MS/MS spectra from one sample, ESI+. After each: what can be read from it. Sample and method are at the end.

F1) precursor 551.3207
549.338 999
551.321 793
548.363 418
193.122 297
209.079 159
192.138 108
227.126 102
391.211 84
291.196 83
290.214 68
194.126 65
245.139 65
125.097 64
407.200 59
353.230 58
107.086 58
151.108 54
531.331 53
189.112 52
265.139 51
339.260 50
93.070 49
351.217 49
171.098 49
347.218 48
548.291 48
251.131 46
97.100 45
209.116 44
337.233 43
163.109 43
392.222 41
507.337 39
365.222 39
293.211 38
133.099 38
By mass alone: 151.108 C5H15N2O3+, 125.097 C8H13O+, 107.086 C8H11+. Formula: undetermined. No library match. Retention time: 7.4 min.

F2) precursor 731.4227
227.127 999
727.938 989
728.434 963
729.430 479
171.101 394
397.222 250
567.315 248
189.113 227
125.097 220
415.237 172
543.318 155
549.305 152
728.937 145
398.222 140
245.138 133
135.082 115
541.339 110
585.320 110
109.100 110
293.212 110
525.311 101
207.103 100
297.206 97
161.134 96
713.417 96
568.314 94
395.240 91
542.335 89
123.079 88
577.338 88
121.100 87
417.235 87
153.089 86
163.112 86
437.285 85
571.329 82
By mass alone: 163.112 C11H15O+. Formula: undetermined. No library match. Retention time: 7.4 min.

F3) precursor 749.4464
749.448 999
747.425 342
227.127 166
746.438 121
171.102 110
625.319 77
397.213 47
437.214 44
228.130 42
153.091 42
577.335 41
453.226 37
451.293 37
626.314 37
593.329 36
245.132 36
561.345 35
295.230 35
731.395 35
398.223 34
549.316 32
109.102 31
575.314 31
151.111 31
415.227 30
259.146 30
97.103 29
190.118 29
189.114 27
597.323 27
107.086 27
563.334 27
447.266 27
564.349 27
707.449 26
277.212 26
Best ion formula, uncertain: C41H65O12+. A better scan would help confirm this. Retention time: 7.5 min.

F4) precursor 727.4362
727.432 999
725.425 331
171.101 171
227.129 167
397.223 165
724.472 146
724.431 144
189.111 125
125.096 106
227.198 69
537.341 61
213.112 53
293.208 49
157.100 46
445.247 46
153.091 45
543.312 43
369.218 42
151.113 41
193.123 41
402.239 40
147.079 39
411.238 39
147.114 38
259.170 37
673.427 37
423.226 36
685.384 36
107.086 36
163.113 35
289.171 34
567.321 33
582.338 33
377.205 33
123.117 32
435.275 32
By mass alone: 125.096 C8H13O+, 123.117 C9H15+, 107.086 C8H11+. Formula: undetermined. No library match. Retention time: 7.5 min.

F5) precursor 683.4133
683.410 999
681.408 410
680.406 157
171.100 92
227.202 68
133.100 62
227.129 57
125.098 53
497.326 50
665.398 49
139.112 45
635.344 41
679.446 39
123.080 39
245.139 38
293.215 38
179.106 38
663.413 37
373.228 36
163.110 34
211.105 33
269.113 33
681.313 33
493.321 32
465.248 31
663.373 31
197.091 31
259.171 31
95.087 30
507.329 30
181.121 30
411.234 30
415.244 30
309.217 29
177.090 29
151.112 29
By mass alone: 151.112 C10H15O+, 139.112 C9H15O+, 123.080 C8H11O+. Formula: undetermined. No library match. Retention time: 7.5 min.

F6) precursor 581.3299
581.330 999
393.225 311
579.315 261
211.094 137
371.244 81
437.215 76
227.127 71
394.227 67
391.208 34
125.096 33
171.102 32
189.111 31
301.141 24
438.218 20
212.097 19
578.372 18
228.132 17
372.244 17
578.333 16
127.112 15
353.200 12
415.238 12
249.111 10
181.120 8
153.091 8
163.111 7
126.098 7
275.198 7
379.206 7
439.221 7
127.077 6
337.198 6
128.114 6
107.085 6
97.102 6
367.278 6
Best ion formula, uncertain: C29H50NaO10+. Retention time: 7.6 min.
Annotated peaks: 125.096 C8H13O+; 127.112 C8H15O+; 171.102 C9H15O3+; 211.094 C9H16NaO4+; 227.127 C12H19O4+; 301.141 C16H22NaO4+; 371.244 C20H35O6+; 391.208 C20H32NaO6+; 393.225 C20H34NaO6+; 437.215 C21H34NaO8+; 581.330 precursor

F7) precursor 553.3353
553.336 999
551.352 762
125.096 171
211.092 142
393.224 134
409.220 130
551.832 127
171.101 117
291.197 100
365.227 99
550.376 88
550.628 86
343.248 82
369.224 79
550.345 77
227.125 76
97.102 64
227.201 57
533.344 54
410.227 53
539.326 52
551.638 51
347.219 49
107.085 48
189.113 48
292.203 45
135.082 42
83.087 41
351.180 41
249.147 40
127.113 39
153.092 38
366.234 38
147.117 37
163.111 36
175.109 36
Best ion formula, uncertain: C28H50NaO9+. A better scan would help confirm this. Retention time: 7.6 min.

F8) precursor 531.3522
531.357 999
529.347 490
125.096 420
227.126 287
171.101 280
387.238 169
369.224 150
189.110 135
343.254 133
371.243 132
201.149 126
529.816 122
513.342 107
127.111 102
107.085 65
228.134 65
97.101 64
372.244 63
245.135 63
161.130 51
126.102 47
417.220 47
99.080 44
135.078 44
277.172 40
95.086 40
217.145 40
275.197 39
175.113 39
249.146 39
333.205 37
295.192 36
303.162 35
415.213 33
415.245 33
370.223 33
Losses from the precursor: H2O to 513.342. By mass alone: 107.085 C8H11+, 97.101 C7H13+, 95.086 C7H11+. Formula: undetermined. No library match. Retention time: 7.6 min.

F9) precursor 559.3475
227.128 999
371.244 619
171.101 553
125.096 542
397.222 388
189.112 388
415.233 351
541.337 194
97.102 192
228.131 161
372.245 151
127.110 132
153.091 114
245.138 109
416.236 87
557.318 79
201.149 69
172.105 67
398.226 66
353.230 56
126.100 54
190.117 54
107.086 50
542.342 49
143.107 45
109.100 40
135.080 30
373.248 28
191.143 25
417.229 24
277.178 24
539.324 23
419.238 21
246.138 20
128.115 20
Best ion formula, uncertain: C29H51O10+. Retention time: 7.6 min.
Annotated peaks: 97.102 C7H13+; 107.086 C8H11+; 109.100 C8H13+; 125.096 C8H13O+; 143.107 C8H15O2+; 153.091 C9H13O2+; 171.101 C9H15O3+; 189.112 C9H17O4+; 201.149 C11H21O3+; 227.128 C12H19O4+; 245.138 C12H21O5+; 371.244 C20H35O6+; 397.222 C21H33O7+; 415.233 C21H35O8+; 541.337 C29H49O9+ (loss of H2O)

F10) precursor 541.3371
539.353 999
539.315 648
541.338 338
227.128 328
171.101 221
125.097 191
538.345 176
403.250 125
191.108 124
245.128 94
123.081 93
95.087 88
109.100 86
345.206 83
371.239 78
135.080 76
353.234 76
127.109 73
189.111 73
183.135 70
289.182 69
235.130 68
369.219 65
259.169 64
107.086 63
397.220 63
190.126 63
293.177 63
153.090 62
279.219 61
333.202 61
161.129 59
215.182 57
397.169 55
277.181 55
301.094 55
Ion formula C29H49O9+; adduct and structure open. Another ion of the same compound would help confirm this. Some main peaks are unassigned, so the spectrum may be mixed. Retention time: 7.6 min.

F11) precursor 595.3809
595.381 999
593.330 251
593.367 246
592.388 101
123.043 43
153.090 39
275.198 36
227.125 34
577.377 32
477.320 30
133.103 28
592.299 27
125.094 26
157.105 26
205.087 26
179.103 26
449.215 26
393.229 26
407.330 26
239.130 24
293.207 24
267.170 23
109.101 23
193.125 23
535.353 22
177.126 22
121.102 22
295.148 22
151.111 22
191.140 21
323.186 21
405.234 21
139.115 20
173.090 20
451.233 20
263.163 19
By mass alone: 121.102 C9H13+, 109.101 C8H13+. Formula: undetermined. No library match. Retention time: 7.7 min.

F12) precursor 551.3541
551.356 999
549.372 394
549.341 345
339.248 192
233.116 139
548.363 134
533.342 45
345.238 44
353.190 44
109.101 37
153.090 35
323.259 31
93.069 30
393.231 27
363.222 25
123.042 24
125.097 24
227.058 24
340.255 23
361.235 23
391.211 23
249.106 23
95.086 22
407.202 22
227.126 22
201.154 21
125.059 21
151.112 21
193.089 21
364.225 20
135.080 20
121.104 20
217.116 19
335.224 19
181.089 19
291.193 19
Losses from the precursor: H2O to 533.342. By mass alone: 151.112 C10H15O+, 125.097 C8H13O+, 109.101 C8H13+, 95.086 C7H11+, 93.069 C7H9+. Formula: undetermined. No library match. Retention time: 7.7 min.

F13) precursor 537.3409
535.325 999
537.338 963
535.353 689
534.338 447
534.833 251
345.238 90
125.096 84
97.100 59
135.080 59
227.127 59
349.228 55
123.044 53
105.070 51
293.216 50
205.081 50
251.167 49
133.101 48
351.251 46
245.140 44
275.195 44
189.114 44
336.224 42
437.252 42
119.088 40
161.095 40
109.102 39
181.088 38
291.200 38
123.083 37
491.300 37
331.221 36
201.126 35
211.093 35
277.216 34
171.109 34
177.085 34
By mass alone: 125.096 C8H13O+, 123.044 C7H7O2+, 105.070 C8H9+, 97.100 C7H13+. Formula: undetermined. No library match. Retention time: 7.7 min.

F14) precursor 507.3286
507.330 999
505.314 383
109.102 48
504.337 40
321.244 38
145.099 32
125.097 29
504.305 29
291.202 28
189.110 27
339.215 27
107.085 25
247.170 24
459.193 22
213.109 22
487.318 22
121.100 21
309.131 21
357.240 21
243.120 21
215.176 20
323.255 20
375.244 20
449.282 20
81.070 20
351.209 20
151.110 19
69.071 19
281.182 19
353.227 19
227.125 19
Best ion formula, uncertain: C27H48NaO7+. Retention time: 7.7 min.

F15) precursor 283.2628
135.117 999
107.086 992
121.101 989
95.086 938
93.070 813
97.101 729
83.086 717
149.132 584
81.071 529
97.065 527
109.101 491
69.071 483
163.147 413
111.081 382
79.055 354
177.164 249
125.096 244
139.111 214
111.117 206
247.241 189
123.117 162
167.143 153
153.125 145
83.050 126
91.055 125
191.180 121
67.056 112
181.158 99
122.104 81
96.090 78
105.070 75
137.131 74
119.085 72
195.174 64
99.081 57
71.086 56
Likely formula C18H34O2 ([M+H]+, ion C18H35O2+). Estimated probability 0.86. Retention time: 7.7 min.
Annotated peaks: 71.086 C5H11+; 81.071 C6H9+; 83.050 C5H7O+; 83.086 C6H11+; 91.055 C7H7+; 93.070 C7H9+; 95.086 C7H11+; 97.065 C6H9O+; 97.101 C7H13+; 99.081 C6H11O+; 105.070 C8H9+; 107.086 C8H11+; 109.101 C8H13+; 111.081 C7H11O+; 111.117 C8H15+; 119.085 C9H11+; 121.101 C9H13+; 123.117 C9H15+; 125.096 C8H13O+; 135.117 C10H15+; 149.132 C11H17+; 167.143 C11H19O+; 181.158 C12H21O+; 195.174 C13H23O+ (loss of C5H12O); 247.241 C18H31+ (loss of 2 H2O)

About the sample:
Species: Homo sapiens
MS platform: maXis
Study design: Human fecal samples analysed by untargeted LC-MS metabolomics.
Preparation in this study: C18 reversed-phase UPLC coupled to Bruker Daltonics maXis Impact QTOF mass spectrometer.
Material: feces
Method: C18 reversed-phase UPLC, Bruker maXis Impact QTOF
Title: ONR - Human- QTOF
MassIVE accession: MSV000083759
